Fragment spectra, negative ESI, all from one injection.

{"title": "F1", "precursorMz": 462.1256, "collisionEnergy": 27.5, "mzs": [72.9930,124.0168,153.0070,154.0146,462.1261], "intensities": [1,2,1,100,32], "assignment": ["","","","C6H4NO4-","precursor"]}
Call: C18H24NO13-; most likely C18H25NO13 as [M-H]-. No structure assigned.

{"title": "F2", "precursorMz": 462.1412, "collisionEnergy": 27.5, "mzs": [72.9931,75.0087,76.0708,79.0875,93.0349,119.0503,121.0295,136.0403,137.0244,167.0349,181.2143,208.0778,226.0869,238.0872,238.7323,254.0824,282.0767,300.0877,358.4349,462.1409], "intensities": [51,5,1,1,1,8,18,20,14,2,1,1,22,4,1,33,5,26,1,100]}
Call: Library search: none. Tentative formulas, best first: C22H24NO10- (score 0.87, explains 89%); C23H28NO5S2- (score 0.11, explains 91%). Top candidate: [M-H]- of C22H25NO10. Assuming C22H24NO10-: fragments: 300.0877 C16H14NO5-, 282.0767 C16H12NO4-, 254.0824 C15H12NO3-, 238.0872 C15H12NO2-, 226.0869 C14H12NO2-, 137.0244 C7H5O3-, 136.0403 C7H6NO2-, 121.0295 C7H5O2-, 119.0503 C8H7O-, 75.0087 C2H3O3-, 72.9931 C2HO3-. Precursor loses C6H10O5 to 300.0877.

{"title": "F3", "precursorMz": 463.0888, "collisionEnergy": 27.5, "mzs": [75.0088,89.0243,109.0295,121.0299,125.0244,133.0299,135.0300,137.0245,149.0245,151.0400,161.0244,163.0039,165.0192,176.0115,177.0193,190.0272,202.9982,204.0063,205.0141,218.0215,309.0417,327.0513], "intensities": [7,4,7,4,4,8,23,9,16,8,38,28,67,16,100,10,8,7,13,9,8,99], "assignment": ["C2H3O3-","","C6H5O2-","","","C8H5O2-","C4H7O5-","C7H5O3-","C8H5O3-","C8H7O3-","C9H5O3-","","C8H5O4-","","C9H5O4-","C10H6O4-•","","","","","C17H9O6-","C17H11O7-"]}
Call: C21H19O12-; most likely C21H20O12 as [M-H]-. No structure assigned.

{"title": "F4", "precursorMz": 463.1475, "collisionEnergy": 27.5, "mzs": [59.0139,71.0138,89.0244,101.0244,113.0243,153.0922,179.0560,204.0668,241.0505,241.0729,242.0790,243.0887,257.0825,257.1033,285.0995,311.1144,329.1517,373.1412,377.1463,385.1862,403.1982,419.1577], "intensities": [19,6,9,8,4,6,5,4,5,66,22,10,8,7,15,4,4,10,5,14,5,100], "assignment": ["C2H3O2-","C3H3O2-","C3H5O3-","C4H5O3-","","C9H13O2-","C6H11O6-","","C14H9O4-","","","C12H11N4O2-","C15H13O4-","C12H17O6-","C14H13N4O3-","","C18H21N2O4-","C19H21N2O6- loss of CH2N2O3","C17H21N4O6- loss of C3H2O3","","","C19H23N4O7- loss of CO2"]}
Call: C20H23N4O9-; most likely C20H24N4O9 as [M-H]-. No structure assigned.

{"title": "F5", "precursorMz": 463.1939, "collisionEnergy": 27.5, "mzs": [59.0138,71.0138,85.0296,89.0244,99.0087,101.0243,113.0245,119.0348,152.0354,153.0434,165.0556,168.0667,178.0508,180.0667,208.0620,235.0722,238.0962,250.0966,265.1194,283.1301,445.1832,463.1947], "intensities": [48,26,4,27,5,17,12,10,2,9,10,5,2,3,2,8,5,9,5,5,100,18], "assignment": ["C2H3O2-","C3H3O2-","C4H5O2-","C3H5O3-","C4H3O3-","C4H5O3-","C5H5O3-","C4H7O4-","","","C9H9O3-","C8H10NO3-","","","","C11H11N2O4-","","","C13H17N2O4-","C13H19N2O5-","C19H29N2O10- loss of H2O","precursor"]}
Call: C19H31N2O11-; most likely C19H32N2O11 as [M-H]-. No structure assigned.

{"title": "F6", "precursorMz": 463.2188, "collisionEnergy": 27.5, "mzs": [59.0139,71.0138,85.0294,89.0244,101.0245,113.0244,119.0349,125.0608,152.0842,153.0922,161.0457,179.0563,205.0739,241.0731,242.0785,243.0887,257.0810,285.0999,373.1413,385.1868,403.1978,419.1573], "intensities": [49,20,7,25,16,11,10,7,8,20,7,13,7,75,22,9,9,12,14,40,7,100], "assignment": ["C2H3O2-","C3H3O2-","C4H5O2-","C3H5O3-","C4H5O3-","C5H5O3-","C4H7O4-","C7H9O2-","","C9H13O2-","C6H9O5-","C6H11O6-","","","","","","","","C19H29O8- loss of C2H6O3","C19H31O9- loss of C2H4O2","C18H27O11- loss of C3H8"]}
Call: C21H35O11-; most likely C19H32O9 as [M+CH3COO]-. No structure assigned.

{"title": "F7", "precursorMz": 463.2708, "collisionEnergy": 27.5, "mzs": [55.0187,59.0139,71.0138,73.0294,83.0139,85.0295,87.0090,89.0244,95.0137,99.0089,101.0244,109.0294,113.0244,119.0349,143.0349,159.0298,161.0457,179.0569,300.0292,301.2170,375.1025,463.2711], "intensities": [8,54,68,24,9,37,2,17,9,8,68,2,32,4,3,7,37,2,2,15,2,100], "assignment": ["C3H3O-","C2H3O2-","C3H3O2-","C3H5O2-","C4H3O2-","C4H5O2-","","C3H5O3-","C5H3O2-","C4H3O3-","C4H5O3-","","C5H5O3-","C4H7O4-","C6H7O4-","C6H7O5-","C6H9O5-","","","C20H29O2-","","precursor"]}
Call: Best ion formula, uncertain: C26H39O7-.

{"title": "F8", "precursorMz": 463.3277, "collisionEnergy": 27.5, "mzs": [55.0189,59.0138,61.9883,71.0138,73.0295,83.0137,85.0295,89.0244,95.0139,99.0087,101.0244,113.0245,119.0348,159.0296,161.0455,255.0298,271.0244,299.2605,300.0279,301.0344,301.2766,463.3281], "intensities": [2,31,54,39,19,8,23,11,2,6,45,16,2,4,15,2,5,2,19,6,2,100], "assignment": ["C3H3O-","C2H3O2-","","C3H3O2-","C3H5O2-","C4H3O2-","C4H5O2-","C3H5O3-","","C4H3O3-","C4H5O3-","C5H5O3-","C4H7O4-","C6H7O5-","C6H9O5-","","","","","","","precursor"]}
Call: The ion is C24H47O8-.

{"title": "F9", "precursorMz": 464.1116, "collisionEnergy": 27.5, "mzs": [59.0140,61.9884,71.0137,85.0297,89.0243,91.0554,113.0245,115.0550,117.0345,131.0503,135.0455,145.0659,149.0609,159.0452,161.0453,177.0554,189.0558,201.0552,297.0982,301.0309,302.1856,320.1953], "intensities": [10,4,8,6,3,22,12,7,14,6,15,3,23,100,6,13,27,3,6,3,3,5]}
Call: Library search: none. Tentative formulas, best first: C21H23NO9P- (score 0.53, explains 94%). Top candidate: [M-H]- of C21H24NO9P. Assuming C21H23NO9P-: fragment formulas: 189.0558 C11H9O3-, 177.0554 C10H9O3-, 161.0453 C6H9O5-, 159.0452 C10H7O2-, 149.0609 C9H9O2-, 135.0455 C8H7O2-, 131.0503 C9H7O-, 117.0345 C8H5O-, 115.0550 C9H7-, 113.0245 C5H5O3-, 91.0554 C7H7-, 85.0297 C4H5O2-, 71.0137 C3H3O2-, 59.0140 C2H3O2-.

{"title": "F10", "precursorMz": 465.0832, "collisionEnergy": 27.5, "mzs": [65.0033,83.0901,96.9598,97.0292,121.0296,125.0247,137.0243,149.9957,164.0116,165.0193,183.0298,203.0714,237.2724,269.0087,271.0610,322.3777,379.2281,405.4211,437.0891,465.0846], "intensities": [10,1,1,10,6,3,7,2,10,100,9,2,1,6,17,1,2,1,30,2], "assignment": ["C4HO-","","","C5H5O2-","C7H5O2-","","C7H5O3-","","","C8H5O4-","C8H7O5-","","","","C15H11O5-","","","","C23H17O9- loss of CO","precursor"]}
Call: Best ion formula, uncertain: C24H17O10-.

{"title": "F11", "precursorMz": 465.1040, "collisionEnergy": 27.5, "mzs": [57.0346,125.0244,137.0239,149.0238,151.0040,151.0400,152.0119,153.0192,175.0401,178.9990,180.0064,189.0558,193.0520,217.0511,231.0650,259.0619,275.0569,285.0407,303.0498,437.1081,447.0918,465.1038], "intensities": [2,90,3,2,11,4,22,8,4,4,3,3,3,10,5,9,9,28,2,4,4,100], "assignment": ["","C6H5O3-","","","","C8H7O3-","C7H4O4-•","C7H5O4-","C10H7O3-","","","","","C12H9O4-","","C14H11O5-","C14H11O6-","C15H9O6-","","C20H21O11- loss of CO","","precursor"]}
Call: Tentatively O=C1c2c(O)cc(O)cc2OC(c2ccc(O)c(OC3OC(CO)C(O)C(O)C3O)c2)C1O or a related isomer (C21H22O12, [M-H]-). Likely class: Flavonoids.

{"title": "F12", "precursorMz": 465.1404, "collisionEnergy": 27.5, "mzs": [59.0138,71.0137,73.0294,81.0346,89.0243,101.0244,123.0451,125.0243,135.0453,137.0248,137.0610,165.0557,166.0269,167.0349,179.0359,180.0425,197.0454,209.0458,303.0851,303.2180,345.0982,375.1092], "intensities": [16,7,6,6,5,7,20,25,5,9,8,7,3,75,11,7,5,18,11,5,100,28], "assignment": ["C2H3O2-","C3H3O2-","C3H5O2-","C5H5O-","C3H5O3-","C4H5O3-","C7H7O2-","C6H5O3-","C8H7O2-","C7H5O3-","C8H9O2-","C9H9O3-","","C8H7O4-","C9H7O4-","","C9H9O5-","C10H9O5-","","","C18H17O7-","C19H19O8- loss of C3H6O3"]}
Call: [M-H]- of C22H26O11; best candidate, uncertain: COc1cc(CCC(=O)c2c(O)cc(O)c(C3OC(CO)C(O)C(O)C3O)c2O)ccc1O.
Chance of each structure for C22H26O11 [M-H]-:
  COc1cc(CCC(=O)c2c(O)cc(O)c(C3OC(CO)C(O)C(O)C3O)c2O)ccc1O 0.63
  COC1C(CO)OC(c2c(O)cc(O)c(C(=O)CCc3ccc(O)c(O)c3)c2O)C(O)C1O 0.03
  other 0.34

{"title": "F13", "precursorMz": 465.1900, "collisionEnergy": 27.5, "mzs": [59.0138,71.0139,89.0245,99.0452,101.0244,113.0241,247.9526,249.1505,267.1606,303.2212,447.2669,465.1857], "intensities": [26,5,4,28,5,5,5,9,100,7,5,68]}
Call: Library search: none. No confident formula. Low-mass fragments fit 113.0241 C5H5O3-, 101.0244 C4H5O3-, 99.0452 C5H7O2-, 71.0139 C3H3O2-, 59.0138 C2H3O2-.

{"title": "F14", "precursorMz": 465.1984, "collisionEnergy": 27.5, "mzs": [59.0138,71.0138,73.0293,89.0244,101.0244,113.0240,119.0343,121.0501,123.0451,137.0973,153.0194,153.0556,155.1077,167.0349,167.0714,168.0295,169.0327,181.0875,199.0977,283.1035,311.0774,465.1955], "intensities": [18,13,5,13,14,5,6,8,20,26,3,27,67,11,2,8,3,9,12,2,17,100], "assignment": ["C2H3O2-","C3H3O2-","C3H5O2-","C3H5O3-","C4H5O3-","C5H5O3-","C4H7O4-","C4H9O4-","C7H7O2-","C9H13O-","C7H5O4-","C8H9O3-","C9H15O2-","C8H7O4-","","","","C10H13O3-","C10H15O4-","","","precursor"]}
Call: Best ion formula, uncertain: C20H33O12-.

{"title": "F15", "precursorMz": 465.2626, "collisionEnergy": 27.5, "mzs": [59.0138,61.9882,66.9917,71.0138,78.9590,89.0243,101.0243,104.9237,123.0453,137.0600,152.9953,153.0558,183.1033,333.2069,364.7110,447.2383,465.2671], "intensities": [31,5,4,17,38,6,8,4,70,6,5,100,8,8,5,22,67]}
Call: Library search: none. Tentative formulas, best first: C22H42O8P- (score 0.88, explains 72%). Top candidate: [M-H]- of C22H43O8P. Assuming C22H42O8P-: assigned ions: 333.2069 C20H29O4-, 183.1033 C10H15O3-, 153.0558 C8H9O3-, 152.9953 C3H6O5P-, 137.0600 C8H9O2-, 123.0453 C7H7O2-, 101.0243 C4H5O3-, 89.0243 C3H5O3-, 78.9590 O3P-, 71.0138 C3H3O2-, 59.0138 C2H3O2-.

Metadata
Organism listed for the study: Taxus wallichiana var. chinensis
MS platform: Q Exactive
Data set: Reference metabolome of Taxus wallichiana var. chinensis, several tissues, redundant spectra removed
